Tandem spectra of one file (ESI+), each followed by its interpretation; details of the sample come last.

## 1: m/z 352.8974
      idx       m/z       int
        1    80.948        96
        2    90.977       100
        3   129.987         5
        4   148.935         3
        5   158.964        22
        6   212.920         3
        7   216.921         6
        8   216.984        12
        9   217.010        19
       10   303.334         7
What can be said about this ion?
Reads as inorganic or metal-containing ion. It comes off at 12.4 min.

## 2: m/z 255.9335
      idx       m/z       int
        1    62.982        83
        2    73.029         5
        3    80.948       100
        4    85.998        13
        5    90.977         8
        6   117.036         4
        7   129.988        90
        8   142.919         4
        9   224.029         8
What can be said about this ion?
Reads as inorganic or metal-containing ion. It comes off at 12.3 min.

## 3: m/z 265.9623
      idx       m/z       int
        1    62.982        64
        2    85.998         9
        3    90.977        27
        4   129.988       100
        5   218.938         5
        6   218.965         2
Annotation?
Reads as inorganic or metal-containing ion. It comes off at 12.4 min.

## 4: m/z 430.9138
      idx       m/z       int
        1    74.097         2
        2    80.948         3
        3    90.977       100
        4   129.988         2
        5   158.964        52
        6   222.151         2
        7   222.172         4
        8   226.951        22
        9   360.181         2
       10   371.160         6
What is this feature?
Likely salt cluster ion: C6H6O12Na7+. It comes off at 12.3 min.

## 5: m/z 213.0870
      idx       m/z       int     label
        1    53.909         5
        2    64.983         5
        3    73.029       100 C3H5O2+
        4   141.066        77 C6H9N2O2+ (loss of C3H4O2)
        5   213.087        39 precursor
What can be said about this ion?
Likely formula C9H12N2O4 ([M+H]+, ion C9H13N2O4+). It comes off at 12.3 min.

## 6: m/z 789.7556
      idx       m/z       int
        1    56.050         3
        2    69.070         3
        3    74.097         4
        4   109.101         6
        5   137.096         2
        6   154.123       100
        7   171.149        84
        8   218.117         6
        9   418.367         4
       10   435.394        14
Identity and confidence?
Fragments with one fitting formula: 171.149 C9H19N2O+, 154.123 C9H16NO+, 109.101 C8H13+. It comes off at 12.3 min.

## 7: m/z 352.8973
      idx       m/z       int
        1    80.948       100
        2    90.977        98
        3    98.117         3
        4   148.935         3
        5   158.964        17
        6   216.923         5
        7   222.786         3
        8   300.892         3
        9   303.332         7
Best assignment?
Reads as inorganic or metal-containing ion. It comes off at 12.3 min.

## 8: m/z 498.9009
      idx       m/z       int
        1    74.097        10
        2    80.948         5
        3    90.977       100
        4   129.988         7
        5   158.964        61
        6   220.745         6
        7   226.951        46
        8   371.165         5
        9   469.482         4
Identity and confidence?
Likely salt cluster ion: C7H3O10F6Na6+. It comes off at 12.4 min.

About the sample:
Source given for the study: environmental samples
Mass spectrometer: Q Exactive
Study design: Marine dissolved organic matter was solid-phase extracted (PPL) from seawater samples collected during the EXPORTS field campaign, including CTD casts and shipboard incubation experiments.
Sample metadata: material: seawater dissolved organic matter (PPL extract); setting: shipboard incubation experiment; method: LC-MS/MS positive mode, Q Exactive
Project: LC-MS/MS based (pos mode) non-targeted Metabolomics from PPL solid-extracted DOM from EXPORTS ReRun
Tags: dom, EXPORTS, Marine Metabolomics
MassIVE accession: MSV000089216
